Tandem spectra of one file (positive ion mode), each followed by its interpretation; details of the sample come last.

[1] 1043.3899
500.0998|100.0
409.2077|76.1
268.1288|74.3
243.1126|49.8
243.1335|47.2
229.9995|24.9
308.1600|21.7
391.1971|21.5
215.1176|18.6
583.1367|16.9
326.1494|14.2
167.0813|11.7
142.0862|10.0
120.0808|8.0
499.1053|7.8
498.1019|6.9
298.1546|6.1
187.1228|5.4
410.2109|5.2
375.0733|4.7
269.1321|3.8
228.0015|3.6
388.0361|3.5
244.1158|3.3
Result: Low-mass fragments fit 167.0813 C8H11N2O2+, 142.0862 C7H12NO2+, 120.0808 C8H10N+. No confident formula. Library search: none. Observed at 10.4 min.

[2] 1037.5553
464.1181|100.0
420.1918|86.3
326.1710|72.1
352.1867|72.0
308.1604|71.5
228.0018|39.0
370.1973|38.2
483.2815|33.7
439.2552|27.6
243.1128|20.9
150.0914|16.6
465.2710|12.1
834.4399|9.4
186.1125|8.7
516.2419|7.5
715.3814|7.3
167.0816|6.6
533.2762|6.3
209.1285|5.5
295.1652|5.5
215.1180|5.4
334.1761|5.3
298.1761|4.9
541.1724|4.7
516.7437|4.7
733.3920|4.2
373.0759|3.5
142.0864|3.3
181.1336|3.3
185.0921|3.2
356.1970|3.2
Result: Low-mass fragments fit 167.0816 C8H11N2O2+, 150.0914 C9H12NO+. No confident formula. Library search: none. Observed at 10.5 min.

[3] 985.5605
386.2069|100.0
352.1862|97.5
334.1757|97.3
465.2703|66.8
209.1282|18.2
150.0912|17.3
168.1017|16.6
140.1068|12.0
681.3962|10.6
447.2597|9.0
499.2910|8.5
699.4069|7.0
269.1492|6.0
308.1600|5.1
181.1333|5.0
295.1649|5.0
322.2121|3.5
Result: Low-mass fragments fit 150.0912 C9H12NO+, 140.1068 C8H14NO+. No confident formula. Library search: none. Observed at 10.6 min.

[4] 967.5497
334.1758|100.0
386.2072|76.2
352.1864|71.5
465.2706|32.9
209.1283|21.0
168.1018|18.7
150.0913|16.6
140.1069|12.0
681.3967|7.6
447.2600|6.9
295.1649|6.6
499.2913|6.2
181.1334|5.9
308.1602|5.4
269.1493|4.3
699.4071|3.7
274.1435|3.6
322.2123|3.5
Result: Low-mass fragments fit 150.0913 C9H12NO+, 140.1069 C8H14NO+. No confident formula. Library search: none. Observed at 10.6 min.

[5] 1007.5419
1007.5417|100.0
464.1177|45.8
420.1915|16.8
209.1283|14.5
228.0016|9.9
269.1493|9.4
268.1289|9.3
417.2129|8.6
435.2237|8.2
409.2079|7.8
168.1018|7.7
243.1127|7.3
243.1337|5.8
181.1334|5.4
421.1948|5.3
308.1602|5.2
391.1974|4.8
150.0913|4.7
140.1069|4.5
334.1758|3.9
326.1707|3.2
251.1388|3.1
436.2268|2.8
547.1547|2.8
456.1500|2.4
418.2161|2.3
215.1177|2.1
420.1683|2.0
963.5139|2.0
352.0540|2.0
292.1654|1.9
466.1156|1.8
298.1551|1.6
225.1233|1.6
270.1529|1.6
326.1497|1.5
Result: Low-mass fragments fit 150.0913 C9H12NO+, 140.1069 C8H14NO+. No confident formula. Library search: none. Observed at 10.7 min.

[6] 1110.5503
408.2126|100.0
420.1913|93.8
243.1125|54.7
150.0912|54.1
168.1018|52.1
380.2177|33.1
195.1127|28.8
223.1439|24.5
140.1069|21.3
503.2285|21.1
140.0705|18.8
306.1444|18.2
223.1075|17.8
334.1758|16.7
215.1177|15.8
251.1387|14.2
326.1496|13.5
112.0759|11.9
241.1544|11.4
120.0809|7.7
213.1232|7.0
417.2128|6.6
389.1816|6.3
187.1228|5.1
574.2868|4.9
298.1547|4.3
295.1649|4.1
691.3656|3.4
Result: Low-mass fragments fit 150.0912 C9H12NO+, 140.1069 C8H14NO+, 140.0705 C7H10NO2+, 120.0809 C8H10N+, 112.0759 C6H10NO+. No confident formula. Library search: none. Observed at 10.8 min.

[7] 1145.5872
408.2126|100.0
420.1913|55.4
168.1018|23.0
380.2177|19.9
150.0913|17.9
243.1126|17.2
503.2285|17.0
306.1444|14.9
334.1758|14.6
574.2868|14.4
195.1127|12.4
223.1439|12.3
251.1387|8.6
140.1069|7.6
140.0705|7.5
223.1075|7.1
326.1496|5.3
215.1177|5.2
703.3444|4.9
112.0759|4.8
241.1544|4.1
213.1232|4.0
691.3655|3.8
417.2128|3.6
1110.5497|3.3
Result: Low-mass fragments fit 150.0913 C9H12NO+, 140.1069 C8H14NO+, 140.0705 C7H10NO2+. No confident formula. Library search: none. Observed at 10.8 min.

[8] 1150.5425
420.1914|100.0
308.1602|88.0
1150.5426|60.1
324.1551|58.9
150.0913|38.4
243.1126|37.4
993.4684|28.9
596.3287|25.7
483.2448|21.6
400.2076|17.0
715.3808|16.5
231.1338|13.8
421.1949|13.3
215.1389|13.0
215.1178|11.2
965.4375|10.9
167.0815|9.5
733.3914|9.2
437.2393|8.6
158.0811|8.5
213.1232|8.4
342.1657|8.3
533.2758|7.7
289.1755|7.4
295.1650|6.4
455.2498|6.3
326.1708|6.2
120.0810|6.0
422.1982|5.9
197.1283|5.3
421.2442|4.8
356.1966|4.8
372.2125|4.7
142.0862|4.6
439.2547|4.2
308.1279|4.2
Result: Low-mass fragments fit 167.0815 C8H11N2O2+, 158.0811 C7H12NO3+, 150.0913 C9H12NO+, 120.0810 C8H10N+. No confident formula. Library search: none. Observed at 10.8 min.

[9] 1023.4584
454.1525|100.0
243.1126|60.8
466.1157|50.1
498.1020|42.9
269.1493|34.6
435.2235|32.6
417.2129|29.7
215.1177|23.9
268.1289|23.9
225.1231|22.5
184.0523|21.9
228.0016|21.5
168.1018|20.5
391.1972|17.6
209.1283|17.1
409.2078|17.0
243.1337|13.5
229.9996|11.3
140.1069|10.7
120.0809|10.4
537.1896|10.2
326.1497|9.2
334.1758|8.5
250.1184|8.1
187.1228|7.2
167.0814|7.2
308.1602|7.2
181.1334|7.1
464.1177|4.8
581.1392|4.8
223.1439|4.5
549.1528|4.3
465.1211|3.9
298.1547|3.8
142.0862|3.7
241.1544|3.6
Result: Low-mass fragments fit 167.0814 C8H11N2O2+, 140.1069 C8H14NO+, 120.0809 C8H10N+. No confident formula. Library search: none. Observed at 10.8 min.

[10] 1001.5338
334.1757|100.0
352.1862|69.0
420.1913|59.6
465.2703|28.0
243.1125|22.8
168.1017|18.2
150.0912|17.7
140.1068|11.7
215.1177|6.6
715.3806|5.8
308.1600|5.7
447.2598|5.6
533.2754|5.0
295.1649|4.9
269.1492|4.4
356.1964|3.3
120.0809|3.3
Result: Low-mass fragments fit 150.0912 C9H12NO+, 140.1068 C8H14NO+. No confident formula. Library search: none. Observed at 10.9 min.

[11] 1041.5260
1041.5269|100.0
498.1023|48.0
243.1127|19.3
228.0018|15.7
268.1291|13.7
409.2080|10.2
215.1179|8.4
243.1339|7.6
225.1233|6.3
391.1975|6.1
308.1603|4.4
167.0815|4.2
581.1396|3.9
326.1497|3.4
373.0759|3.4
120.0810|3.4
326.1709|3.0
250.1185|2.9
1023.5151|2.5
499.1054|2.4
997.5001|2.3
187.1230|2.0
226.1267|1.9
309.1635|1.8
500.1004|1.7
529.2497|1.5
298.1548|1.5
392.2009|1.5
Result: Low-mass fragments fit 167.0815 C8H11N2O2+, 120.0810 C8H10N+. No confident formula. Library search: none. Observed at 10.9 min.

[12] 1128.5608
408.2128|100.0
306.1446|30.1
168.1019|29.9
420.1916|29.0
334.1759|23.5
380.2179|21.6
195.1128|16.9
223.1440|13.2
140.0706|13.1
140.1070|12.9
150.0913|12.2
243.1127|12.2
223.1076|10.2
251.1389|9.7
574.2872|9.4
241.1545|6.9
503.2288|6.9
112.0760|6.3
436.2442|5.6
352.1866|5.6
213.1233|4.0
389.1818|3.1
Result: Low-mass fragments fit 150.0913 C9H12NO+, 140.1070 C8H14NO+, 140.0706 C7H10NO2+, 112.0760 C6H10NO+. No confident formula. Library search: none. Observed at 10.9 min.

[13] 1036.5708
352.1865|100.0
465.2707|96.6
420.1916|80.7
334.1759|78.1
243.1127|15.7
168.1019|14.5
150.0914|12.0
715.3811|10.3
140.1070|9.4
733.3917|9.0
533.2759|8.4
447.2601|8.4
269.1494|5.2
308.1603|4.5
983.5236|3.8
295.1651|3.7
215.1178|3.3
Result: Low-mass fragments fit 150.0914 C9H12NO+, 140.1070 C8H14NO+. No confident formula. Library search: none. Observed at 11.0 min.

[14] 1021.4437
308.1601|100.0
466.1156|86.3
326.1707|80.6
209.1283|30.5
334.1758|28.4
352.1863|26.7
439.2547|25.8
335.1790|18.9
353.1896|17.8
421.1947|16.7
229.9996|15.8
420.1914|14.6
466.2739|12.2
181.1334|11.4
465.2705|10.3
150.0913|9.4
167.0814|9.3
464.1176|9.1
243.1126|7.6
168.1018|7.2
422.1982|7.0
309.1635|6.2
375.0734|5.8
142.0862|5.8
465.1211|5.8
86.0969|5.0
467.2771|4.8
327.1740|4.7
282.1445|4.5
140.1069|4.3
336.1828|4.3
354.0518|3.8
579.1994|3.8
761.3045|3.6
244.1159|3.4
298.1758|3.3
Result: Low-mass fragments fit 167.0814 C8H11N2O2+, 150.0913 C9H12NO+, 142.0862 C7H12NO2+. No confident formula. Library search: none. Observed at 11.1 min.

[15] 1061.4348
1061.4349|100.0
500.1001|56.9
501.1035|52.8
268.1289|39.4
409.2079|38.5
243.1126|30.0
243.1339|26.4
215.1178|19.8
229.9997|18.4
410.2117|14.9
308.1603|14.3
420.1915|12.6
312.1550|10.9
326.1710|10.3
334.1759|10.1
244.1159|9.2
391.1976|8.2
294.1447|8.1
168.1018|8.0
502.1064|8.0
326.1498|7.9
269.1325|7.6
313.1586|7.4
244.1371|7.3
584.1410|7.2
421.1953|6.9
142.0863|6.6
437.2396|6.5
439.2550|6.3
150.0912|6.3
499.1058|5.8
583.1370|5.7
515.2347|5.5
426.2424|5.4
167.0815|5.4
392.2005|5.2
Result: Low-mass fragments fit 167.0815 C8H11N2O2+, 150.0912 C9H12NO+, 142.0863 C7H12NO2+. No confident formula. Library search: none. Observed at 11.1 min.

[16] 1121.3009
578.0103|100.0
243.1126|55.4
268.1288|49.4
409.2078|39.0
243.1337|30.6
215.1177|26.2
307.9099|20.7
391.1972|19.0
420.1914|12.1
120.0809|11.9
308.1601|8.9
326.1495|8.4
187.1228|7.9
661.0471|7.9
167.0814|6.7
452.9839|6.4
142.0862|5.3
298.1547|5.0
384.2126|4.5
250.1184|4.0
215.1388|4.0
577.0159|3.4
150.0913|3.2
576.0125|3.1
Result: Low-mass fragments fit 167.0814 C8H11N2O2+, 142.0862 C7H12NO2+, 120.0809 C8H10N+. No confident formula. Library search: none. Observed at 11.2 min.

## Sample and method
Sample origin: Cyanobacteria
Acquired on: Q Exactive
Preparation in this study: Crude extract, SPE fractions and purified compound analysed by UHR-MS/MS on a Q Exactive at 140k resolution.
Method: Q Exactive, 140k resolution
Study: MS/MS screening of Rivulariapeptolide Extracts
Tags: Natural Products, Rivulariapeptolide, MS/MS
MassIVE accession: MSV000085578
